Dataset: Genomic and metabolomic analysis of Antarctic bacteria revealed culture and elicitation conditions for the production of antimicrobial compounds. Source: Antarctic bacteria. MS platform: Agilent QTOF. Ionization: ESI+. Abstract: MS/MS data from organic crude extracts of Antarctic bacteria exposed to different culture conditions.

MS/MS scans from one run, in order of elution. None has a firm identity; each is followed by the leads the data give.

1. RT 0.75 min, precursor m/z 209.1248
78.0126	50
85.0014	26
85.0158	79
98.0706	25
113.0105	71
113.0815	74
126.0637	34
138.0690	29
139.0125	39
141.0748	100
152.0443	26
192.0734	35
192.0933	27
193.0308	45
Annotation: Unassigned.

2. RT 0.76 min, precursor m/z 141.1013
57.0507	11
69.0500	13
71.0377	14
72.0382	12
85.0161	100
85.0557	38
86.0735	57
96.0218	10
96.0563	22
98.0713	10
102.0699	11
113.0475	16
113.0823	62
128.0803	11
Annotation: Ion formula probably C7H13N2O+.

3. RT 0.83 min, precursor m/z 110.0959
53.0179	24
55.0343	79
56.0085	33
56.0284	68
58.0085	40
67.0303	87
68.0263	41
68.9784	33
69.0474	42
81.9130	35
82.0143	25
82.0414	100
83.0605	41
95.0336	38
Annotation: No confident match or formula.

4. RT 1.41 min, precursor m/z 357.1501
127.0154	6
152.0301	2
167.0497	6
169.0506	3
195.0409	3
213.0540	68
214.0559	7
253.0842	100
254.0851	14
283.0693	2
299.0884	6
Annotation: Unassigned.

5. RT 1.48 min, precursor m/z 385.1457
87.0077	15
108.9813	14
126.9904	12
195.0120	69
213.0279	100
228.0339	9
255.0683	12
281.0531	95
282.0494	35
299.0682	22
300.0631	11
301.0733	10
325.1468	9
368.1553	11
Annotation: Composition C16H26NaO9+; not identified further. A better scan would help confirm this.

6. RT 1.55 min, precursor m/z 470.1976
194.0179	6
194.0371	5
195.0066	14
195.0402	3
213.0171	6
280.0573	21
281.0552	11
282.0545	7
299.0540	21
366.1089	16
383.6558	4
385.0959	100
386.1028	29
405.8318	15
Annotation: No confident match or formula.

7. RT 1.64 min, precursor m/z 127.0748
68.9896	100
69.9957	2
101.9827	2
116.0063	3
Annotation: Ion formula probably C7H11O2+. Much of the strong signal is not assigned to this ion.

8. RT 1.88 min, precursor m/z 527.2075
126.9828	6
164.9988	24	C2H6NaO7+
195.0077	53
196.0143	5
213.0184	40
251.0344	100
252.0372	8
281.0487	16
282.0466	6
299.0570	40
300.0636	7
337.0727	37
338.0756	14
423.1166	11
Annotation: Likely formula C23H36O12 ([M+Na]+, ion C23H36NaO12+). This ion alone may not settle the call. Estimated probability 0.75.

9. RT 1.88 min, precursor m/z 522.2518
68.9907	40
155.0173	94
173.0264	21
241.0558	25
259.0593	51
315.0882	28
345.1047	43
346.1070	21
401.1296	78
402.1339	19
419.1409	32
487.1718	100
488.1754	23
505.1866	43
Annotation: Composition C23H40NO12+; not identified further. A better scan would help confirm this.

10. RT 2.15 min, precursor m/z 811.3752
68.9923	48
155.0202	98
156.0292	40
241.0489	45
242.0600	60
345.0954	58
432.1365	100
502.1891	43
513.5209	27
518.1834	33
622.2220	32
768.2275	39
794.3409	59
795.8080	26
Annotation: Ion formula probably C36H60NO19+. What was isolated is the M+1 isotope of that ion. Estimated probability 0.57.

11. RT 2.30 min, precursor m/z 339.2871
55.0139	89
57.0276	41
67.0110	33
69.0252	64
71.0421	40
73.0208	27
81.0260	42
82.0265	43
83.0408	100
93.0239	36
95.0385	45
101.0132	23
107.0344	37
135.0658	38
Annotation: Composition C21H39O3+; not identified further. A better scan would help confirm this. Much of the strong signal is not assigned to this ion.

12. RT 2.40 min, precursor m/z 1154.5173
58.0649	11
69.0323	43	C4H5O+
87.0432	11	C4H7O2+
155.0708	100	C8H11O3+
173.0842	11
241.1060	47	C12H17O5+
242.1023	11	C11H16NO5+
327.1524	11
345.1548	33	C16H25O8+
346.1448	12	C22H20NO3+
363.1595	15	C23H23O4+
431.2030	14
449.1847	12
517.2321	15	C35H33O4+
Annotation: Likely formula C52H80O27 ([M+NH4]+, ion C52H84NO27+). This ion alone may not settle the call. Estimated probability 0.77.

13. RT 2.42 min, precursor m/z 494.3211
55.0533	25	C4H7+
57.0330	62	C3H5O+
57.0686	59	C4H9+
67.0516	13
69.0707	100	C5H9+
71.0855	33	C5H11+
81.0693	42	C6H9+
83.0858	85	C6H11+
95.0868	50	C7H11+
97.1004	34	C7H13+
109.1010	17	C8H13+
121.1005	18	C9H13+
135.1160	20	C10H15+
353.3030	19	C22H41O3+
Annotation: Ion formula probably C24H49NO7P+. Estimated probability 0.77.

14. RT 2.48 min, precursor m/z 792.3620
69.0328	6	C4H5O+
155.0696	14	C8H11O3+
241.1054	4	C12H17O5+
259.1196	1
327.1426	2	C16H23O7+
345.1497	2
413.1737	1	C27H25O4+
431.1866	2
585.2538	1
603.2610	1	C28H43O14+
775.3350	1	C36H55O18+ loss of NH3
776.3369	1	C35H54NO18+ loss of CH4
776.3662	1
792.3674	100	C36H58NO18+ (precursor)
Annotation: Likely formula C36H54O18 ([M+NH4]+, ion C36H58NO18+). Class: Carboxylic acids and derivatives. Estimated probability 0.82.
Possible structures for C36H54O18 [M+NH4]+ (probability): CC1CC(=O)OC(C)CC(=O)OC(C)CC(=O)OC(C)CC(=O)OC(C)CC(=O)OC(C)CC(=O)OC(C)CC(=O)OC(C)CC(=O)OC(C)CC(=O)O1 (in silico): 0.14; none of these: 0.86

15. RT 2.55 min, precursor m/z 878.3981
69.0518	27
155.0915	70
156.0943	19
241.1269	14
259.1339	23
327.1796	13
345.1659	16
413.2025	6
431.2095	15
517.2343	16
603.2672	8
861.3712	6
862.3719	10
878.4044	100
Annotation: Ion formula probably C40H64NO20+. A better scan would help confirm this.

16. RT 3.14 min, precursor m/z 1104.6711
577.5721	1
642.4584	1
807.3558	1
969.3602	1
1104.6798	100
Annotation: Ion formula probably C54H95N7NaO15+. This ion alone may not settle the call.

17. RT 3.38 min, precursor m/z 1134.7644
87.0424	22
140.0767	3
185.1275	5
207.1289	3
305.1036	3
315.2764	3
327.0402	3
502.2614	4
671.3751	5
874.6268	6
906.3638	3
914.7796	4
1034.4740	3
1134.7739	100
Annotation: By mass alone: 87.0424 C4H7O2+.

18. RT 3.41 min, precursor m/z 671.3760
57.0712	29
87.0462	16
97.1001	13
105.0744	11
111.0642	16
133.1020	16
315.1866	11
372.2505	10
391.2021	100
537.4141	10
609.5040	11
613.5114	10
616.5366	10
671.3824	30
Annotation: By mass alone: 97.1001 C7H13+, 57.0712 C4H9+.
